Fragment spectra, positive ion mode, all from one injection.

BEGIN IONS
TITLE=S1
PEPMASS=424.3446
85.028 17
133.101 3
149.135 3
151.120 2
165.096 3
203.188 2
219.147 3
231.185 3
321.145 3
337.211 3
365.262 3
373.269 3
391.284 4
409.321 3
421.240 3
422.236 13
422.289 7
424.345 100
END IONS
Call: Ion formula C25H46NO4+; adduct and structure open. This scan alone may not settle the call. tR 474 s.

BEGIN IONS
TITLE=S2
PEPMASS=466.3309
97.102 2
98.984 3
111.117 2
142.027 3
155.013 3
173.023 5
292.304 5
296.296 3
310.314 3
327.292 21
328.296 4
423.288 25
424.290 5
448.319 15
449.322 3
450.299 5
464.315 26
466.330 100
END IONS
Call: Neutral losses: H2O to 448.319. Ion formula C23H49NO6P+; adduct and structure open. Likely class: Glycerophospholipids. Confidence 0.98. tR 475 s.

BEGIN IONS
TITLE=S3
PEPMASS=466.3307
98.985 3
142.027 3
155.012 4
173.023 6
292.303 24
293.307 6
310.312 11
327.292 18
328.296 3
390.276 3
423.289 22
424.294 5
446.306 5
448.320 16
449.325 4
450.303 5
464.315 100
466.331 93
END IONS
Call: Neutral losses: H2O to 448.320. Fragment formulas: 423.289 C21H44O6P+, 327.292 C20H39O3+, 292.303 C20H38N+. Ion formula C23H49NO6P+; adduct and structure open. tR 477 s.

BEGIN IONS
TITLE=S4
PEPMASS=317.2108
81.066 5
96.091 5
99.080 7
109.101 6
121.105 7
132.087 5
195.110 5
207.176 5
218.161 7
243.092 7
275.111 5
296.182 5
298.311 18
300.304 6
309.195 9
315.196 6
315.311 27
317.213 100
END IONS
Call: Ion formula C20H29O3+; adduct and structure open. This scan alone may not settle the call. tR 477 s.

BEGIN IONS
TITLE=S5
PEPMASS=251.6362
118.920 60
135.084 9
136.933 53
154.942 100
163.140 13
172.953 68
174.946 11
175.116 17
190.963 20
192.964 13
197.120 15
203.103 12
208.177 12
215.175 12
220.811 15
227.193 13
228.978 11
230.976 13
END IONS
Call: Reads as inorganic or metal-containing ion. Confidence 0.80. tR 478 s.

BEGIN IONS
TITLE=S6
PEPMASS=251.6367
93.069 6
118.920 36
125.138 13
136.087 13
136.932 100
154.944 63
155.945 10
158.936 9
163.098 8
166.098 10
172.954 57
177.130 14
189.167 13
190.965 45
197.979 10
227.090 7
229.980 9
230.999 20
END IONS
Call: Reads as inorganic or metal-containing ion. Confidence 0.80. tR 480 s.

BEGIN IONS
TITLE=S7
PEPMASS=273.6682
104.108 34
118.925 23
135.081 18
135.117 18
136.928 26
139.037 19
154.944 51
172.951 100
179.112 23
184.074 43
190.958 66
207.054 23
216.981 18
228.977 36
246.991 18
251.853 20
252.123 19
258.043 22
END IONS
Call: Reads as inorganic or metal-containing ion. This scan alone may not settle the call. Confidence 0.70. tR 480 s.

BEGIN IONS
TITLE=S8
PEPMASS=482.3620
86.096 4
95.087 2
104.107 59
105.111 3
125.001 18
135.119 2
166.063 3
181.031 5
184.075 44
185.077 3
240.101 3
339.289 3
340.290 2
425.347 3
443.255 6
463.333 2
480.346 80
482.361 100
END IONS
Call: Main product ions: 125.001 C2H6O4P+, 104.107 C5H14NO+, 86.096 C5H12N+. Probably LPC O-16:0, C24H52NO6P, as [M+H]+. tR 482 s.

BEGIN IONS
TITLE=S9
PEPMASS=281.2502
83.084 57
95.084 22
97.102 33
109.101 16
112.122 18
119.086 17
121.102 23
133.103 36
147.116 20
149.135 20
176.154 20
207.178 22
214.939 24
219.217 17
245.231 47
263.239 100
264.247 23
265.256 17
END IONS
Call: Neutral losses: H2O to 263.239, 2 H2O to 245.231. Tentative composition C18H33O2+. tR 483 s.

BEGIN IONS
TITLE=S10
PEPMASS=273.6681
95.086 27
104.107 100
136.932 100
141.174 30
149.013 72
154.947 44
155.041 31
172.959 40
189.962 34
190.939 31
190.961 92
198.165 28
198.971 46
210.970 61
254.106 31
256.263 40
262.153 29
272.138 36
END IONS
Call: Reads as inorganic or metal-containing ion. This scan alone may not settle the call. Confidence 0.77. tR 483 s.

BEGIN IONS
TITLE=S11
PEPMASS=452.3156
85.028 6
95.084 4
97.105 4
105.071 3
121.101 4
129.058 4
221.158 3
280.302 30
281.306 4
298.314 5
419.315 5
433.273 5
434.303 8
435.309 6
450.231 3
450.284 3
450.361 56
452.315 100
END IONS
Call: Neutral losses: H2O to 434.303. Tentative composition C22H47NO6P+. This scan alone may not settle the call. tR 484 s.

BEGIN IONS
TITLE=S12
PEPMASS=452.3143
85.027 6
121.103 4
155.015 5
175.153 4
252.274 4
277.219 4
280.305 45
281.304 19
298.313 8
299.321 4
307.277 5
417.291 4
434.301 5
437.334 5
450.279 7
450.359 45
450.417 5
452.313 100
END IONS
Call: Tentative composition C22H47NO6P+. This scan alone may not settle the call. tR 485 s.

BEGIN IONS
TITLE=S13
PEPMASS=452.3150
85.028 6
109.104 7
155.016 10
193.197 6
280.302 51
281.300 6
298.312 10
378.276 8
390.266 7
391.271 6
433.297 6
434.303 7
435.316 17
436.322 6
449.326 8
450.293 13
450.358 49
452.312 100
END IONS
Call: Neutral losses: H2O to 434.303. A weak lead: LPE O-17:1, C22H46NO6P, [M+H]+. This scan alone may not settle the call. Confidence 0.69. tR 486 s.

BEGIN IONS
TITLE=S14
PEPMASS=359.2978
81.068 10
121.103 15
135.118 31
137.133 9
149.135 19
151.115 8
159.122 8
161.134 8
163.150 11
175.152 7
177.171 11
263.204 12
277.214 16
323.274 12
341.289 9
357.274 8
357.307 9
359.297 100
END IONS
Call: Neutral losses: H2O to 341.289. Tentative composition C24H39O2+. tR 489 s.

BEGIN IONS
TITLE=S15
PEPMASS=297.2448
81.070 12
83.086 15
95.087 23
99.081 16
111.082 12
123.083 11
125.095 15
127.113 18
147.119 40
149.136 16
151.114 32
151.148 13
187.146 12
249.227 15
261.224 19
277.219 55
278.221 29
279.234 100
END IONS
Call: Neutral losses: H2O to 279.234, 2 H2O to 261.224. Likely formula C18H32O3 ([M+H]+, ion C18H33O3+). tR 490 s.

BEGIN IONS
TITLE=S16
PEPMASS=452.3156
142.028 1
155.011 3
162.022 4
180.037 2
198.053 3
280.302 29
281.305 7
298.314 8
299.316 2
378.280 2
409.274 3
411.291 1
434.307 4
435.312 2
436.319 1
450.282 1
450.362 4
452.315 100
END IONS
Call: Neutral losses: H2O to 434.307. Likely formula C22H46NO6P ([M+H]+, ion C22H47NO6P+). Confidence 0.90. tR 492 s.

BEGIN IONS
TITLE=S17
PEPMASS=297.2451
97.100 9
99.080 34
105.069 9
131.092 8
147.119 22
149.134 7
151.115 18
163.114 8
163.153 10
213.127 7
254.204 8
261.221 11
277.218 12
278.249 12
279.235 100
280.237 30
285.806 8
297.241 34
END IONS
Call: Neutral losses: H2O to 279.235. Tentative composition C18H33O3+. Confidence 0.87. tR 492 s.

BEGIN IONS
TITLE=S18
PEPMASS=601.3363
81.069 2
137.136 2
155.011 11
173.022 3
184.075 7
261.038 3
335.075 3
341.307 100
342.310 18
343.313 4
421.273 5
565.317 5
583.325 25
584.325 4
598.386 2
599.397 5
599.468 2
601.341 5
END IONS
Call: Neutral losses: H2O to 583.325. Probably LPI 18:0, C27H53O12P, as [M+H]+. Confidence 0.78. tR 492 s.

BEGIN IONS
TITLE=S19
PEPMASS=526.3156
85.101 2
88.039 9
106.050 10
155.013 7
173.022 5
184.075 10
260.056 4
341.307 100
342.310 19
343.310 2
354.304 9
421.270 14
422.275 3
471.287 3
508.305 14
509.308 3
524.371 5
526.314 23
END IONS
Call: Neutral losses: H2O to 508.305. Probably LPS 18:0, C24H48NO9P, as [M+H]+. Confidence 0.77. tR 494 s.

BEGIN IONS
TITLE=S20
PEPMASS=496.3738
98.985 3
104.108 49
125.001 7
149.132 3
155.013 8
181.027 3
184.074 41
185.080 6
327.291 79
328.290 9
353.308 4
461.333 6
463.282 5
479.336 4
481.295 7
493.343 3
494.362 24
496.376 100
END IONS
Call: Likely formula C25H54NO6P ([M+H]+, ion C25H55NO6P+). This scan alone may not settle the call. Confidence 0.72. tR 494 s.

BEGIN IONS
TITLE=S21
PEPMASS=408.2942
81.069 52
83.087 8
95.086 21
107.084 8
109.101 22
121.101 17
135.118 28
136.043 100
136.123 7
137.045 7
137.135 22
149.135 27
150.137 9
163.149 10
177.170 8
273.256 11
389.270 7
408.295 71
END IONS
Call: Likely formula C24H41NO2S ([M+H]+, ion C24H42NO2S+). Likely class: Prenol lipids. This scan alone may not settle the call. Confidence 0.89. tR 496 s.
Candidates for C24H41NO2S [M+H]+, with the chance of each: COC(=O)C(N)CSCC=C(C)CCC=C(C)CCC=C(C)CCC=C(C)C 30%; COC(=O)C(CS)NCC=C(C)CCC=C(C)CCC=C(C)CCC=C(C)C 3%; COC(=O)C(N)CSC(C=C(C)CCC=C(C)C)CC=C(C)CCC=C(C)C 3%; none of these 64%

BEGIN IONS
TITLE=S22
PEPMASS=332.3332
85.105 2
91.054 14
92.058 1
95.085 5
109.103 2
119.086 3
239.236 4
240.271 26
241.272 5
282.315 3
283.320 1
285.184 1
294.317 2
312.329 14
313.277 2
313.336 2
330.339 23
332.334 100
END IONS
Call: [M]+ of C23H42N; probably Benzyl-dimethyl-tetradecylammonium, CCCCCCCCCCCCCC[N+](C)(C)Cc1ccccc1 or a near isomer. Likely class: Benzene and substituted derivatives. Confidence 0.86. tR 496 s.
Candidates for C23H42N [M]+, with the chance of each: Benzyl-dimethyl-tetradecylammonium, CCCCCCCCCCCCCC[N+](C)(C)Cc1ccccc1 86%; none of these 14%

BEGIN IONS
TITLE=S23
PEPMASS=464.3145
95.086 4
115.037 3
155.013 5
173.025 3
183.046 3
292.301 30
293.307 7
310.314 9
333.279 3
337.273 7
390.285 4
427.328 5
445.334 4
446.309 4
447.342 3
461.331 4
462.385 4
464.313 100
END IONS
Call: Likely formula C23H46NO6P ([M+H]+, ion C23H47NO6P+). Likely class: Glycerophospholipids. Confidence 0.80. tR 497 s.

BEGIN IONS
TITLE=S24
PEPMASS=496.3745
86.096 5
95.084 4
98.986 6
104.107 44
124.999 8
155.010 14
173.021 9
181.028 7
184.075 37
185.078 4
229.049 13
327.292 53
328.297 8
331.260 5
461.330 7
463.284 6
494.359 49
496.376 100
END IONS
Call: A weak lead: LPC O-17:0, C25H54NO6P, [M+H]+. This scan alone may not settle the call. Confidence 0.50. tR 497 s.

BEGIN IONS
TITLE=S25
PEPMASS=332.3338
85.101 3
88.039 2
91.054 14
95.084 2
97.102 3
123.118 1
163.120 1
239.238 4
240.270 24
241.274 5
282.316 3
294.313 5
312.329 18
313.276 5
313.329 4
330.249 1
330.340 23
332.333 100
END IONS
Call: [M]+ of C23H42N; probably Benzyl-dimethyl-tetradecylammonium, CCCCCCCCCCCCCC[N+](C)(C)Cc1ccccc1 or a near isomer. tR 498 s.

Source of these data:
Source: Mus musculus
Instrument: maXis
Preparation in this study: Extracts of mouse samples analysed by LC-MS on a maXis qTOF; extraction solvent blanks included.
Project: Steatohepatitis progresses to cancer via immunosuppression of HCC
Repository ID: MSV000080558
